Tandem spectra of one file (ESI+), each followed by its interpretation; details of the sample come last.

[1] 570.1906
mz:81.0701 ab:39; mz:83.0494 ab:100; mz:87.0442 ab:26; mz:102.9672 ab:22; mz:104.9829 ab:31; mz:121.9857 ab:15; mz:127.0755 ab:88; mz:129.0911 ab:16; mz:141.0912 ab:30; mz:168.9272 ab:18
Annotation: Small ions: 141.0912 C8H13O2+, 129.0911 C7H13O2+, 127.0755 C7H11O2+, 87.0442 C4H7O2+, 83.0494 C5H7O+, 81.0701 C6H9+. Formula: undetermined. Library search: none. Observed at 7.5 min.

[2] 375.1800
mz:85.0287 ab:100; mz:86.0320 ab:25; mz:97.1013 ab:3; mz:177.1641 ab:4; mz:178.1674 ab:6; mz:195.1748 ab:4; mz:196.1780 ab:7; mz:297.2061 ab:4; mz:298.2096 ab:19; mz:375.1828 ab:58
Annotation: Small ions: 85.0287 C4H5O2+. Ranked ion formulas (unconfirmed): C21H27O6+, score 0.49. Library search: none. Observed at 6.8 min.

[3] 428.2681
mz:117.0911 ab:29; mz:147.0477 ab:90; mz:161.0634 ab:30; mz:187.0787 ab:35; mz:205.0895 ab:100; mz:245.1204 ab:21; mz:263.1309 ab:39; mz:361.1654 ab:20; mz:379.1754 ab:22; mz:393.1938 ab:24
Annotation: Small ions: 117.0911 C6H13O2+. Formula: undetermined. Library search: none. Observed at 7.7 min.

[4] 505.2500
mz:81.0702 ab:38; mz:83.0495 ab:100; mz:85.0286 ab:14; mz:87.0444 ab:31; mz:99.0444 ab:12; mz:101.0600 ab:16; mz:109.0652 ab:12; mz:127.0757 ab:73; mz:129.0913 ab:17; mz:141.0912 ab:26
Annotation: Ranked ion formulas (unconfirmed): C20H41O14+, score 0.65; C33H33N2O3+, score 0.20. Top candidate: [M+H]+ of C20H40O14. Assuming C20H41O14+: peaks explained: 141.0912 C8H13O2+, 129.0913 C7H13O2+, 127.0757 C7H11O2+, 109.0652 C7H9O+, 101.0600 C5H9O2+, 99.0444 C5H7O2+, 87.0444 C4H7O2+, 85.0286 C4H5O2+, 83.0495 C5H7O+, 81.0702 C6H9+. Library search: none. Observed at 7.3 min.

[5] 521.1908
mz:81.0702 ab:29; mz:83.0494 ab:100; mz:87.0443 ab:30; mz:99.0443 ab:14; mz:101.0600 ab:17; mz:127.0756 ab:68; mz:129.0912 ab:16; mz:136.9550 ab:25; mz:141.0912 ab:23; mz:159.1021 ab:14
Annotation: Small ions: 159.1021 C8H15O3+, 141.0912 C8H13O2+, 129.0912 C7H13O2+, 127.0756 C7H11O2+, 101.0600 C5H9O2+, 99.0443 C5H7O2+, 87.0443 C4H7O2+, 83.0494 C5H7O+, 81.0702 C6H9+. Ranked ion formulas (unconfirmed): C19H39O12P2+, score 0.32. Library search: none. Observed at 6.7 min.

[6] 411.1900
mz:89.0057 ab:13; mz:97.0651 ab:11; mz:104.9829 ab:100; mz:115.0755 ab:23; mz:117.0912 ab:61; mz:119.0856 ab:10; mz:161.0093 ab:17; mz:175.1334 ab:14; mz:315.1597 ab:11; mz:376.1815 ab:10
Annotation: Small ions: 119.0856 C9H11+, 117.0912 C6H13O2+, 115.0755 C6H11O2+, 97.0651 C6H9O+. Formula: undetermined. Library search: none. Observed at 7.4 min.

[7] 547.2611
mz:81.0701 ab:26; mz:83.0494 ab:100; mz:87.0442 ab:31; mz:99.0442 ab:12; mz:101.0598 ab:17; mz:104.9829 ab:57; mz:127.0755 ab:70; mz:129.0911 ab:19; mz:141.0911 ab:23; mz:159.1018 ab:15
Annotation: Ranked ion formulas (unconfirmed): C23H47O10S2+, score 0.77. Top candidate: [M+H]+ of C23H46O10S2. Assuming C23H47O10S2+: assigned ions: 159.1018 C8H15O3+, 141.0911 C8H13O2+, 129.0911 C7H13O2+, 127.0755 C7H11O2+, 101.0598 C5H9O2+, 99.0442 C5H7O2+, 87.0442 C4H7O2+, 83.0494 C5H7O+, 81.0701 C6H9+. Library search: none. Observed at 6.7 min.

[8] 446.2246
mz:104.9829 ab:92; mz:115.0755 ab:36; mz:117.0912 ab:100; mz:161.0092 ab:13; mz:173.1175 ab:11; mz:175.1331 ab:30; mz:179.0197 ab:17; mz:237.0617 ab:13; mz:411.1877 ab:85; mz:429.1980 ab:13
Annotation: Ion formula probably C18H40NO7S2+. Estimated probability 0.79. Observed at 7.4 min.
Assigned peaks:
429.1980 = C18H37O7S2+ (loss of NH3)
411.1877 = C18H35O6S2+ (loss of H2O + NH3)
237.0617 = C9H17O3S2+
175.1331 = C9H19O3+
173.1175 = C9H17O3+
117.0912 = C6H13O2+
115.0755 = C6H11O2+

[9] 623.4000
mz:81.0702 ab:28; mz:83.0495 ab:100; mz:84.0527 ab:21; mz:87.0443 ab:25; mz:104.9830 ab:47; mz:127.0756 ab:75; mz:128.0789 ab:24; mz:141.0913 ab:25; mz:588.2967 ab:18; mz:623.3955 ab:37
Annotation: C29H60NaO12+; most likely C29H60O12 as [M+Na]+. No structure assigned. This ion alone may not settle the call. Estimated probability 0.87. Observed at 7.2 min.
Assigned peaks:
623.3955 = C29H60NaO12+ (precursor)
141.0913 = C8H13O2+
127.0756 = C7H11O2+
104.9830 = C2HO5+
87.0443 = C4H7O2+
83.0495 = C5H7O+
81.0702 = C6H9+

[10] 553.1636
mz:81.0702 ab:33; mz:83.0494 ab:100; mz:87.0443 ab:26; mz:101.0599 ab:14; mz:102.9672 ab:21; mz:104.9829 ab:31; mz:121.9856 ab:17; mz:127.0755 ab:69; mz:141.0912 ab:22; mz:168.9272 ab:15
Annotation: Small ions: 141.0912 C8H13O2+, 127.0755 C7H11O2+, 101.0599 C5H9O2+, 87.0443 C4H7O2+, 83.0494 C5H7O+, 81.0702 C6H9+. Formula: undetermined. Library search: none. Observed at 7.5 min.

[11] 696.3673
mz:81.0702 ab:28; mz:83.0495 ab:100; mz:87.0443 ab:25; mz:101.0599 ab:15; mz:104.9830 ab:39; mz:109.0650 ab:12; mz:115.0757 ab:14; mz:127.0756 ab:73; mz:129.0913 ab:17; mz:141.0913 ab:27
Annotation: Small ions: 141.0913 C8H13O2+, 129.0913 C7H13O2+, 127.0756 C7H11O2+, 115.0757 C6H11O2+, 109.0650 C7H9O+, 101.0599 C5H9O2+, 87.0443 C4H7O2+, 83.0495 C5H7O+, 81.0702 C6H9+. Formula: undetermined. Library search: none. Observed at 6.9 min.

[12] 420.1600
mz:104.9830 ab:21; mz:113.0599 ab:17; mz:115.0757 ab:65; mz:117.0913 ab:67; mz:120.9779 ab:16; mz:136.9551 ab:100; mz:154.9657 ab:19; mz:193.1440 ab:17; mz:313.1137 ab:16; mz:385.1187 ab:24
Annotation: Small ions: 117.0913 C6H13O2+, 115.0757 C6H11O2+, 113.0599 C6H9O2+. Formula: undetermined. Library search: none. Observed at 7.2 min.

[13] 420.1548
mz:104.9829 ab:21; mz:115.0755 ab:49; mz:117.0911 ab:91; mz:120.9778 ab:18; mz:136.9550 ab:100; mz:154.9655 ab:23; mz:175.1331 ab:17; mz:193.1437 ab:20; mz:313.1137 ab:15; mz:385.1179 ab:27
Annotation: C15H34NO6S3+; most likely C15H30O6S3 as [M+NH4]+. No structure assigned. Estimated probability 0.76. Observed at 7.3 min.
Assigned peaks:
385.1179 = C15H29O5S3+ (loss of H2O + NH3)
313.1137 = C12H25O5S2+ (loss of C3H9NOS)
193.1437 = C9H21O4+
175.1331 = C9H19O3+
154.9655 = C2H3O6S+
136.9550 = C2HO5S+
117.0911 = C6H13O2+
115.0755 = C6H11O2+

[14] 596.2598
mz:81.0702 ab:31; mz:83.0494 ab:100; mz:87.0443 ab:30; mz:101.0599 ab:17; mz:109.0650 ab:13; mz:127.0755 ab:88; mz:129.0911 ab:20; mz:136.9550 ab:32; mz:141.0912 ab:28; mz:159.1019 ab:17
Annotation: Small ions: 159.1019 C8H15O3+, 141.0912 C8H13O2+, 129.0911 C7H13O2+, 127.0755 C7H11O2+, 109.0650 C7H9O+, 101.0599 C5H9O2+, 87.0443 C4H7O2+, 83.0494 C5H7O+, 81.0702 C6H9+. Formula: undetermined. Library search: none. Observed at 7.4 min.

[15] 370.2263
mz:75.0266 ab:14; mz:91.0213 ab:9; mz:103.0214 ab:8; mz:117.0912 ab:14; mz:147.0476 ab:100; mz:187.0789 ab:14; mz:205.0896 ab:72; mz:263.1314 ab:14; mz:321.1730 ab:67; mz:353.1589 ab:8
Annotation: Small ions: 117.0912 C6H13O2+. Ranked ion formulas (unconfirmed): C16H36NO6S+, score 0.10. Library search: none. Observed at 6.7 min.

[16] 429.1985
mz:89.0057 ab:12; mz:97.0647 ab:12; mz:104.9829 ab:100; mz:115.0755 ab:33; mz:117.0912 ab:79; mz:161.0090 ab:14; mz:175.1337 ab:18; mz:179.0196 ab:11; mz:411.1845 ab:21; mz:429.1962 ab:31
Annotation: Ion formula probably C18H37O7S2+. This ion alone may not settle the call. Estimated probability 0.73. Observed at 7.4 min.
Assigned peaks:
429.1962 = C18H37O7S2+ (precursor)
175.1337 = C9H19O3+
117.0912 = C6H13O2+
115.0755 = C6H11O2+
97.0647 = C6H9O+
89.0057 = C3H5OS+

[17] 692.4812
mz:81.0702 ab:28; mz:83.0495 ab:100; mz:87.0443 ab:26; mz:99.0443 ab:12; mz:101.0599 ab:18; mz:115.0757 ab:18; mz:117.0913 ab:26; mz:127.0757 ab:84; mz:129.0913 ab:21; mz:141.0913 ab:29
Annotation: Small ions: 141.0913 C8H13O2+, 129.0913 C7H13O2+, 127.0757 C7H11O2+, 117.0913 C6H13O2+, 115.0757 C6H11O2+, 101.0599 C5H9O2+, 99.0443 C5H7O2+, 87.0443 C4H7O2+, 83.0495 C5H7O+, 81.0702 C6H9+. Formula: undetermined. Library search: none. Observed at 6.9 min.

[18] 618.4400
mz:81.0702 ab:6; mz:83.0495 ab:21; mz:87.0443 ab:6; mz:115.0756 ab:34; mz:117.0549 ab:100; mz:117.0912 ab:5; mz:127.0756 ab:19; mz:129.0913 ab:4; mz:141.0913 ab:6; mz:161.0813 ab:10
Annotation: Small ions: 161.0813 C7H13O4+, 141.0913 C8H13O2+, 127.0756 C7H11O2+, 117.0912 C6H13O2+, 117.0549 C5H9O3+, 115.0756 C6H11O2+, 87.0443 C4H7O2+, 83.0495 C5H7O+, 81.0702 C6H9+. Formula: undetermined. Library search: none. Observed at 7.2 min.

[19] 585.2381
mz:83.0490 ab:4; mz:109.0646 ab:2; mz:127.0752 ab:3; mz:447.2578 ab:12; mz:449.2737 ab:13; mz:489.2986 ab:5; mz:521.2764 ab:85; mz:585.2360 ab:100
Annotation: Small ions: 83.0490 C5H7O+. Ranked ion formulas (unconfirmed): C28H41O11S+, score 0.14. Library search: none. Observed at 7.6 min.

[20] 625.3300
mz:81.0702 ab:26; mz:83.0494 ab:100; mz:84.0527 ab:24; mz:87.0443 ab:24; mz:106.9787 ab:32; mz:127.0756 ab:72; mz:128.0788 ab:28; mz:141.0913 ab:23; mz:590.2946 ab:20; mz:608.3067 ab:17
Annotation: Small ions: 141.0913 C8H13O2+, 127.0756 C7H11O2+, 87.0443 C4H7O2+, 83.0494 C5H7O+, 81.0702 C6H9+. Formula: undetermined. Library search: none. Observed at 7.2 min.

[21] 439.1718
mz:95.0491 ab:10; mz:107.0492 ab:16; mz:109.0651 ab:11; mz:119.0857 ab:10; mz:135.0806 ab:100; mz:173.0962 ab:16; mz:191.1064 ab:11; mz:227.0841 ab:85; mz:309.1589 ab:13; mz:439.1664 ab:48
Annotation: Small ions: 135.0806 C9H11O+, 119.0857 C9H11+, 109.0651 C7H9O+, 107.0492 C7H7O+, 95.0491 C6H7O+. Formula: undetermined. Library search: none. Observed at 7.5 min.

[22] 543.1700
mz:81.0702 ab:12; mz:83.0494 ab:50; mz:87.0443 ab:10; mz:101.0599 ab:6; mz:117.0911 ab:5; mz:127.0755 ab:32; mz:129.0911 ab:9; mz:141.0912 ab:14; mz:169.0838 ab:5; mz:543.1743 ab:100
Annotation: Small ions: 141.0912 C8H13O2+, 129.0911 C7H13O2+, 127.0755 C7H11O2+, 117.0911 C6H13O2+, 101.0599 C5H9O2+, 87.0443 C4H7O2+, 83.0494 C5H7O+, 81.0702 C6H9+. Ranked ion formulas (unconfirmed): C24H31O14+, score 0.29; C22H32NaO14+, score 0.21; C28H31O9S+, score 0.09. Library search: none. Observed at 6.7 min.

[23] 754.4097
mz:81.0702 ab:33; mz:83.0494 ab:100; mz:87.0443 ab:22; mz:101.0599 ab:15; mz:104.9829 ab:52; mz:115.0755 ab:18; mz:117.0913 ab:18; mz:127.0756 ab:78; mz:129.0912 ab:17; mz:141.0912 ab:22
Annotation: Ranked ion formulas (unconfirmed): C45H60N3O3S2+, score 0.65. Top candidate: [M+H]+ of C45H59N3O3S2. Assuming C45H60N3O3S2+: fragment formulas: 141.0912 C8H13O2+, 129.0912 C7H13O2+, 127.0756 C7H11O2+, 117.0913 C6H13O2+, 115.0755 C6H11O2+, 104.9829 C3H5S2+, 101.0599 C5H9O2+, 87.0443 C4H7O2+, 83.0494 C5H7O+, 81.0702 C6H9+. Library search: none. Observed at 7.5 min.

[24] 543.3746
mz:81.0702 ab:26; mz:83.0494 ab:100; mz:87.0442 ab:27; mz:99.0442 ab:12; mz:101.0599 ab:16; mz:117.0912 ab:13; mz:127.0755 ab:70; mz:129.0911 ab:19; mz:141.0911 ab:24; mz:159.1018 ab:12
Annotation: C26H55O11+; most likely C26H54O11 as [M+H]+. No structure assigned. Estimated probability 0.76. Observed at 6.7 min.
Assigned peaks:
159.1018 = C8H15O3+
141.0911 = C8H13O2+
129.0911 = C7H13O2+
127.0755 = C7H11O2+
117.0912 = C6H13O2+
101.0599 = C5H9O2+
99.0442 = C5H7O2+
87.0442 = C4H7O2+
83.0494 = C5H7O+
81.0702 = C6H9+

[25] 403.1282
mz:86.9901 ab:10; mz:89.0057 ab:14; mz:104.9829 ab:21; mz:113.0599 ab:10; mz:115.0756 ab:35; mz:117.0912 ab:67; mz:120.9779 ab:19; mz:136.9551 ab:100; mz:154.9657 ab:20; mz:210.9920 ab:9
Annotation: Ion formula probably C15H31O6S3+. This ion alone may not settle the call. Estimated probability 0.85. Observed at 7.3 min.
Assigned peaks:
154.9657 = C2H3O6S+
136.9551 = C2HO5S+
117.0912 = C6H13O2+
115.0756 = C6H11O2+
113.0599 = C6H9O2+
89.0057 = C3H5OS+
86.9901 = C3H3OS+

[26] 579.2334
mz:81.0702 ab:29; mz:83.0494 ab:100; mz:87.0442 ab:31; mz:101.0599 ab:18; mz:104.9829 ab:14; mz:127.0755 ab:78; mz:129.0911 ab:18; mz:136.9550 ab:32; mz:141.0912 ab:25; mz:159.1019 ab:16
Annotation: Small ions: 159.1019 C8H15O3+, 141.0912 C8H13O2+, 129.0911 C7H13O2+, 127.0755 C7H11O2+, 101.0599 C5H9O2+, 87.0442 C4H7O2+, 83.0494 C5H7O+, 81.0702 C6H9+. Formula: undetermined. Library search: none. Observed at 7.4 min.

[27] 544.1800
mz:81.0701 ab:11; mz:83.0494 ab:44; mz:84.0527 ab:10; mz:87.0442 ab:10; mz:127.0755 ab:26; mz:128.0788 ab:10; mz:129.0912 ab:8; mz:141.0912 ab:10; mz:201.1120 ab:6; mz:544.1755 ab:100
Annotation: Small ions: 141.0912 C8H13O2+, 129.0912 C7H13O2+, 127.0755 C7H11O2+, 87.0442 C4H7O2+, 83.0494 C5H7O+, 81.0701 C6H9+. Ranked ion formulas (unconfirmed): C25H31NNaO11+, score 0.16. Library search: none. Observed at 6.7 min.

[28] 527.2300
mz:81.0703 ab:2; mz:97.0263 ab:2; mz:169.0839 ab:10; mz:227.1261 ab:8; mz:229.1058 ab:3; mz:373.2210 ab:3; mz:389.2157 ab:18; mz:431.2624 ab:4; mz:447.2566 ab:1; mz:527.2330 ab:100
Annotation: Small ions: 81.0703 C6H9+. Formula: undetermined. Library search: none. Observed at 7.3 min.

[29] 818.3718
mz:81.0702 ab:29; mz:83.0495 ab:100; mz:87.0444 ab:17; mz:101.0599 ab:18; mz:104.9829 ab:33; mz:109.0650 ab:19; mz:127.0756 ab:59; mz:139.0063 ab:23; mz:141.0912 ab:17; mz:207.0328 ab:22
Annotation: Small ions: 141.0912 C8H13O2+, 127.0756 C7H11O2+, 109.0650 C7H9O+, 101.0599 C5H9O2+, 87.0444 C4H7O2+, 83.0495 C5H7O+, 81.0702 C6H9+. Formula: undetermined. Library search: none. Observed at 6.7 min.

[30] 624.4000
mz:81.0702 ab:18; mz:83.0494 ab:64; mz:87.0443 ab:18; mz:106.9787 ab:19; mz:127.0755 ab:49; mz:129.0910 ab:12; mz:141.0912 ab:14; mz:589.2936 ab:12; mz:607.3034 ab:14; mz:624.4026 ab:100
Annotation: Small ions: 141.0912 C8H13O2+, 129.0910 C7H13O2+, 127.0755 C7H11O2+, 87.0443 C4H7O2+, 83.0494 C5H7O+, 81.0702 C6H9+. Formula: undetermined. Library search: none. Observed at 7.3 min.

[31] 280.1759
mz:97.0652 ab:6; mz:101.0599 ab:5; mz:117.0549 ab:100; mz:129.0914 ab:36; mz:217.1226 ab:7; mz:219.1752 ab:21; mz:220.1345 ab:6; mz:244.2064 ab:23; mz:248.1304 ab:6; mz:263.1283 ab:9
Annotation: Ion formula probably C12H26NO6+. Estimated probability 0.66. Observed at 6.8 min.
Assigned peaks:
129.0914 = C7H13O2+ (loss of C5H13NO4)
117.0549 = C5H9O3+ (loss of C7H17NO3)
101.0599 = C5H9O2+ (loss of C7H17NO4)
97.0652 = C6H9O+ (loss of C6H17NO5)

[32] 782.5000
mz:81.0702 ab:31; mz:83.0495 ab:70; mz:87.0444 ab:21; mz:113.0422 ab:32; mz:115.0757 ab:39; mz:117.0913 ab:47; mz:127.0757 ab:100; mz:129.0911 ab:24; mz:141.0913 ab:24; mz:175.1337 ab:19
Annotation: Small ions: 141.0913 C8H13O2+, 129.0911 C7H13O2+, 127.0757 C7H11O2+, 117.0913 C6H13O2+, 115.0757 C6H11O2+, 87.0444 C4H7O2+, 83.0495 C5H7O+, 81.0702 C6H9+. Formula: undetermined. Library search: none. Observed at 7.1 min.

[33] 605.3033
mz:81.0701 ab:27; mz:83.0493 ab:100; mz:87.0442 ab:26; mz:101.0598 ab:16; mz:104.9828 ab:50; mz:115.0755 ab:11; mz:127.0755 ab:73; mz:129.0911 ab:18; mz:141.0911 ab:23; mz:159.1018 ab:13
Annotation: Small ions: 159.1018 C8H15O3+, 141.0911 C8H13O2+, 129.0911 C7H13O2+, 127.0755 C7H11O2+, 115.0755 C6H11O2+, 101.0598 C5H9O2+, 87.0442 C4H7O2+, 83.0493 C5H7O+, 81.0701 C6H9+. Ranked ion formulas (unconfirmed): C26H53O11S2+, score 0.13. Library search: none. Observed at 7.3 min.

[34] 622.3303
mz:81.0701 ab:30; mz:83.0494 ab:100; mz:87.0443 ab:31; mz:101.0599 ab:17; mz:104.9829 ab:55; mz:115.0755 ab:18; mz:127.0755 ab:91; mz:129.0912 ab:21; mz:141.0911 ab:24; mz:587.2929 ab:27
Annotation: Mass differences fit H2O + NH3 to 587.2929. Small ions: 141.0911 C8H13O2+, 129.0912 C7H13O2+, 127.0755 C7H11O2+, 115.0755 C6H11O2+, 101.0599 C5H9O2+, 87.0443 C4H7O2+, 83.0494 C5H7O+, 81.0701 C6H9+. Formula: undetermined. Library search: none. Observed at 7.5 min.

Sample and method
Source given for the study: environmental samples
Acquired on: Q Exactive
This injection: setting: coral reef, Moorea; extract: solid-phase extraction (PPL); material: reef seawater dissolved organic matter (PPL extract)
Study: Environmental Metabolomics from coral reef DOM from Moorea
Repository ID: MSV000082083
